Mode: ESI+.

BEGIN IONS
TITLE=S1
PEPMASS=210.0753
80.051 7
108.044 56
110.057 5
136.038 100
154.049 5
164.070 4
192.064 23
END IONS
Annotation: [M+H]+ of C10H11NO4, probably 2-hydroxy-5-(propanoylamino)benzoic acid, CCC(=O)Nc1ccc(O)c(C(=O)O)c1. Class: Benzene and substituted derivatives. Observed at 2.7 min.
Annotated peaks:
- 192.064 C10H10NO3+ (H2O lost)
- 164.070 C9H10NO2+ (CH2O2 lost)
- 154.049 C7H8NO3+ from *Nc1ccc(O)c(C(=O)O)c1
- 136.038 C7H6NO2+ (C3H6O2 lost)
- 108.044 C6H6NO+
Possible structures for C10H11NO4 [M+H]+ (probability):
- 0.79 2-hydroxy-5-(propanoylamino)benzoic acid, CCC(=O)Nc1ccc(O)c(C(=O)O)c1
- 0.21 other

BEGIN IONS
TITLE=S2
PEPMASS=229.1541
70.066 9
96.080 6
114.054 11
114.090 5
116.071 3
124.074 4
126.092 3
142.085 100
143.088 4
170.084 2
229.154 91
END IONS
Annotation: Tentatively Tmap, CC(C(=O)N1CCCC1C(=O)[O-])[N+](C)(C)C (C11H21N2O3, [M]+). Observed at 0.4 min.
Annotated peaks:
- 229.154 C11H21N2O3+ precursor
- 142.085 C7H12NO2+ (C4H9NO lost)
- 124.074 C7H10NO+
- 114.090 C6H12NO+
- 114.054 C5H8NO2+
- 96.080 C6H10N+
- 70.066 C4H8N+
Possible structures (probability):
- 0.69 Tmap, CC(C(=O)N1CCCC1C(=O)[O-])[N+](C)(C)C as [M]+
- 0.03 C[N+](C)(C)CCC(=O)N1CCCC1C(=O)O as [M]+ (in silico)
- 0.28 other

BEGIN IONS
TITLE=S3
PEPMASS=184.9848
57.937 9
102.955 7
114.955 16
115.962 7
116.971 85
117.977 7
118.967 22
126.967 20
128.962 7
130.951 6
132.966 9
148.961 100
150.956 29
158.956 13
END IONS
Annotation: Likely inorganic or metal-containing ion. Observed at 12.2 min.

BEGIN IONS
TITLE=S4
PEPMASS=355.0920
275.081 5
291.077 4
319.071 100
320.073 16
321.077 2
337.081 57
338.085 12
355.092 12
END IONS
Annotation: Ion C18H15N2O6+, likely [M+H]+ of C18H14N2O6; structure open. Observed at 3.0 min.
Annotated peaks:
- 355.092 C18H15N2O6+ precursor
- 337.081 C18H13N2O5+ (H2O lost)
- 319.071 C18H11N2O4+ (2 H2O lost)
- 275.081 C17H11N2O2+ (CH4O4 lost)
Possible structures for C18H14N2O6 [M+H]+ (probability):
- 0.18 pyrazolofluostatin B, CC1(O)c2[nH]nc3c(O)c4c(c(c23)C(O)C1O)C(=O)c1cccc(O)c1-4
- 0.82 other

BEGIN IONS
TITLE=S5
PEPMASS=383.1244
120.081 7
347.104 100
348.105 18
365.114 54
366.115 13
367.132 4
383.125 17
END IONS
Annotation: Losses from the precursor: H2O to 365.114. By mass alone: 120.081 C8H10N+. Observed at 3.5 min.

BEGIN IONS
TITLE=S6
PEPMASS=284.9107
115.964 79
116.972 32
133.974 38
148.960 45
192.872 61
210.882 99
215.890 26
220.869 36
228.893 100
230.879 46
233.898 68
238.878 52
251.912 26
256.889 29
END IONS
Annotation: Likely inorganic or metal-containing ion. Observed at 11.1 min.

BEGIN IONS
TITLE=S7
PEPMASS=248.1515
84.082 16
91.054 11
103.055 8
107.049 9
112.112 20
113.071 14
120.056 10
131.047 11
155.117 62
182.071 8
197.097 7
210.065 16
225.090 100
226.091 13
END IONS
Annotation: By mass alone: 113.071 C5H9N2O+, 112.112 C7H14N+, 84.082 C5H10N+. Observed at 2.8 min.

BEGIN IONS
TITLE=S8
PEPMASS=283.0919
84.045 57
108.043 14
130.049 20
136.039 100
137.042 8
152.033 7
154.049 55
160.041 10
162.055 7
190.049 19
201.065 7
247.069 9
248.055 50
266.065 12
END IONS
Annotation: Tentatively NC(CCC(=O)Nc1ccc(O)c(C(=O)O)c1)C(=O)O (C12H14N2O6, [M+H]+). Observed at 0.5 min.
Annotated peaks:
- 266.065 C12H12NO6+ (NH3 lost)
- 248.055 C12H10NO5+ (H2O + NH3 lost)
- 247.069 C12H11N2O4+ (2 H2O lost)
- 201.065 C11H9N2O2+ (CH6O4 lost)
- 190.049 C10H8NO3+ (C2H7NO3 lost)
- 162.055 C9H8NO2+
- 154.049 C7H8NO3+
- 152.033 C7H6NO3+
- 136.039 C7H6NO2+
- 130.049 C5H8NO3+
- 108.043 C6H6NO+
- 84.045 C4H6NO+
Possible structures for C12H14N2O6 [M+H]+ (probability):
- 0.55 NC(CCC(=O)Nc1ccc(O)c(C(=O)O)c1)C(=O)O
- 0.04 Nc1ccc(O)c(C(=O)O)c1C(=O)CCC(N)C(=O)O
- 0.41 other

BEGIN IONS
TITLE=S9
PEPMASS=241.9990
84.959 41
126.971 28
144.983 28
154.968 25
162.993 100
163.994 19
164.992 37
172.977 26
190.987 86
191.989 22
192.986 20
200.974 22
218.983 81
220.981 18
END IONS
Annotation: Likely inorganic or metal-containing ion. Observed at 0.2 min.

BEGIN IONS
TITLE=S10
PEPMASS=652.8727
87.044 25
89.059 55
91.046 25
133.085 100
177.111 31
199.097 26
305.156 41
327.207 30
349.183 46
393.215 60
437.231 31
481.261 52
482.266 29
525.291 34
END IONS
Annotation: By mass alone: 89.059 C4H9O2+, 87.044 C4H7O2+. Observed at 3.9 min.

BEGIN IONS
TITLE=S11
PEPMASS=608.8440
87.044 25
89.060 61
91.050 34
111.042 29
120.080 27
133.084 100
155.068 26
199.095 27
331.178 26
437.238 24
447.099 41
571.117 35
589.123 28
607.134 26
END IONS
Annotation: By mass alone: 120.080 C8H10N+, 89.060 C4H9O2+, 87.044 C4H7O2+. Observed at 3.8 min.

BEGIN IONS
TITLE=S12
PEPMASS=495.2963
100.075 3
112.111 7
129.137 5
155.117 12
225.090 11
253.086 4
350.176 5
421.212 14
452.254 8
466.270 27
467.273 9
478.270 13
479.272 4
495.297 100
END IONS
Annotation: Ion C28H39N4O4+, likely [M+H]+ of C28H38N4O4; structure open. Observed at 2.8 min.
Annotated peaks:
- 495.297 C28H39N4O4+ precursor
- 478.270 C28H36N3O4+ (NH3 lost)
- 466.270 C27H36N3O4+ (CH3N lost)
- 452.254 C26H34N3O4+ (C2H5N lost)
- 421.212 C25H29N2O4+ (C3H10N2 lost)
- 253.086 C16H13O3+
- 225.090 C15H13O2+
- 155.117 C8H15N2O+
- 129.137 C7H17N2+
- 112.111 C7H14N+
- 100.075 C5H10NO+
Possible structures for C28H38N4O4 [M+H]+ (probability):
- 0.17 O=C1CC2NCCCNCCCCN(CCCN1)C(=O)CCc1ccc(O)c(c1)Oc1ccc2cc1 (in silico)
- 0.83 other

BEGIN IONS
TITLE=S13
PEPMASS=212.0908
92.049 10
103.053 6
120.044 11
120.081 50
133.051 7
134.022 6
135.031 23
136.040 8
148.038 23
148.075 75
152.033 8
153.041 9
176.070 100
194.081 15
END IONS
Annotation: Tentatively CC(O)CNc1c(O)cccc1C(=O)O or a related isomer (C10H13NO4, [M+H]+). Class: Benzene and substituted derivatives. Observed at 0.5 min.
Annotated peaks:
- 194.081 C10H12NO3+ (H2O lost)
- 176.070 C10H10NO2+ (2 H2O lost)
- 152.033 C7H6NO3+ (C3H8O lost)
- 148.075 C9H10NO+ (CH2O2 + H2O lost)
- 148.038 C8H6NO2+ (C2H8O2 lost)
- 136.040 C7H6NO2+ (C3H8O2 lost)
- 134.022 C7H4NO2+ (C3H10O2 lost)
- 120.081 C8H10N+ (C2H4O4 lost)
- 120.044 C7H6NO+ (C3H8O3 lost)
- 103.053 C8H7+
- 92.049 C6H6N+
Possible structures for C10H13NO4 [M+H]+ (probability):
- 0.17 CC(O)CNc1cc(C(=O)O)ccc1O
- 0.10 CC(O)CNc1c(O)cccc1C(=O)O
- 0.07 CC(O)CNc1ccc(O)c(C(=O)O)c1 (in silico)
- 0.66 other

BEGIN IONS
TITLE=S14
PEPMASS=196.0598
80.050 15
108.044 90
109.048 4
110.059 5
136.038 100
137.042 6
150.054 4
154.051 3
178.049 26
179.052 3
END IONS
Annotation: [M+H]+ of C9H9NO4, probably N-Acetyl Mesalazine, CC(=O)Nc1ccc(O)c(C(=O)O)c1. Observed at 1.5 min.
Annotated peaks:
- 178.049 C9H8NO3+ (H2O lost)
- 136.038 C7H6NO2+ (C2H4O2 lost)
- 110.059 C6H8NO+ (C3H2O3 lost)
- 108.044 C6H6NO+ (C3H4O3 lost)
- 80.050 C5H6N+
Possible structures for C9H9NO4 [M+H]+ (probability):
- 0.86 N-Acetyl Mesalazine, CC(=O)Nc1ccc(O)c(C(=O)O)c1
- 0.14 other

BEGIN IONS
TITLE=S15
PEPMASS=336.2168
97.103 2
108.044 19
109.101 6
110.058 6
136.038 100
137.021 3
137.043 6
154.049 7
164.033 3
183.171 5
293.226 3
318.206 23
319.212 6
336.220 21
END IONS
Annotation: Tentatively 5-(dodecanoylamino)-2-hydroxybenzoic acid, CCCCCCCCCCCC(=O)Nc1ccc(O)c(C(=O)O)c1 or a related isomer (C19H29NO4, [M+H]+). Observed at 6.9 min.
Annotated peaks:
- 318.206 C19H28NO3+ (H2O lost)
- 154.049 C7H8NO3+
- 136.038 C7H6NO2+
- 110.058 C6H8NO+
- 109.101 C8H13+
- 108.044 C6H6NO+
Possible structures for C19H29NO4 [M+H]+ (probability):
- 0.64 5-(dodecanoylamino)-2-hydroxybenzoic acid, CCCCCCCCCCCC(=O)Nc1ccc(O)c(C(=O)O)c1
- 0.36 other

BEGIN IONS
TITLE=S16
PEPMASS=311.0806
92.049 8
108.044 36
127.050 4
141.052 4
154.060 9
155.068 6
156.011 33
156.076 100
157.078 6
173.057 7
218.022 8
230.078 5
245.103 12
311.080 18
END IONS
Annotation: [M+H]+ of C12H14N4O4S, probably Sulfadimethoxine, COc1cc(NS(=O)(=O)c2ccc(N)cc2)nc(OC)n1. Class: Benzene and substituted derivatives. Observed at 3.8 min.
Annotated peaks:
- 311.080 C12H15N4O4S+ precursor
- 245.103 C12H13N4O2+ (H2O2S lost)
- 218.022 C6H8N3O4S+ from *S(=O)(=O)Nc1cc(OC)nc(OC)n1
- 156.076 C6H10N3O2+ from *Nc1cc(OC)nc(OC)n1
- 156.011 C6H6NO2S+ from *S(=O)(=O)c1ccc(N)cc1
- 154.060 C6H8N3O2+ from *Nc1cc(OC)nc(OC)n1
- 108.044 C6H6NO+
- 92.049 C6H6N+ from *c1ccc(N)cc1
Possible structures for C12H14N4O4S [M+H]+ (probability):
- 0.79 Sulfadimethoxine, COc1cc(NS(=O)(=O)c2ccc(N)cc2)nc(OC)n1
- 0.09 sulphamoprine, COc1cc(OC)nc(NS(=O)(=O)c2ccc(N)cc2)n1
- 0.05 Sulfadoxine, COc1ncnc(NS(=O)(=O)c2ccc(N)cc2)c1OC
- 0.07 other

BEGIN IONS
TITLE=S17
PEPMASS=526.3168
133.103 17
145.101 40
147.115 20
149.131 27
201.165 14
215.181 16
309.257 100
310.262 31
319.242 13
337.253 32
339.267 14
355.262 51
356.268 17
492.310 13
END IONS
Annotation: By mass alone: 145.101 C11H13+. Ranked ion formulas (unconfirmed): C26H49NNaO6S+ (score 0.10, explains 100%); C28H48NO6S+ (score 0.08, explains 95%). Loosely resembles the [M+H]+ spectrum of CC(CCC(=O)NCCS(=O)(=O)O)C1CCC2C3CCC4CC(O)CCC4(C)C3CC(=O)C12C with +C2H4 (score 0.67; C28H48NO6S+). Observed at 5.9 min.

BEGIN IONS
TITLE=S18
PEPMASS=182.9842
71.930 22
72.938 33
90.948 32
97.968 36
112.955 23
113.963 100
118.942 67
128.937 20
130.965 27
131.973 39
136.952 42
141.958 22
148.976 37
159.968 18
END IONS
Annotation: Likely inorganic or metal-containing ion. Observed at 12.4 min.

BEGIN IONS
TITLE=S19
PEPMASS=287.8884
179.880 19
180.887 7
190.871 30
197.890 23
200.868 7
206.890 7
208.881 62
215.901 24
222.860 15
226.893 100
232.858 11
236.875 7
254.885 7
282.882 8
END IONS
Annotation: Likely inorganic or metal-containing ion. Observed at 12.4 min.

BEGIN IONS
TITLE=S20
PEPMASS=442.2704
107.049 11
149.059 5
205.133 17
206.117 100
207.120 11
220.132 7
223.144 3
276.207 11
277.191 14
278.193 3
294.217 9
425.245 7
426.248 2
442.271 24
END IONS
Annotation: Ion C25H36N3O4+, likely [M+H]+ of C25H35N3O4; structure open. Observed at 3.1 min.
Annotated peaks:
- 442.271 C25H36N3O4+ precursor
- 294.217 C16H28N3O2+
- 277.191 C16H25N2O2+
- 276.207 C16H26N3O+
- 220.132 C13H18NO2+
- 206.117 C12H16NO2+
- 205.133 C12H17N2O+
- 149.059 C9H9O2+
- 107.049 C7H7O+
Possible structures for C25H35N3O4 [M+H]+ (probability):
- 0.11 NCCCCN(CCCNC(=O)CCc1ccc(O)cc1)C(=O)CCc1ccc(O)cc1 (in silico)
- 0.05 O=C(CCc1ccc(O)cc1)NCCCCNCCCNC(=O)CCc1ccc(O)cc1 (in silico)
- 0.84 other

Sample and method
Organism or sample type: Homo sapiens
Acquired on: impact
Study design: Fecal samples from patients with Crohn's disease or ulcerative colitis who underwent surgery (ileocolonic resection or colectomy) were profiled by untargeted LC-MS/MS. The design allows comparison of the two inflammatory bowel disease groups.
Run details: clinical group: Crohn's disease; material: feces; treatment: surgery (ileocolonic resection or colectomy)
Data set: SEED Grants - IBD Fecal
Accession: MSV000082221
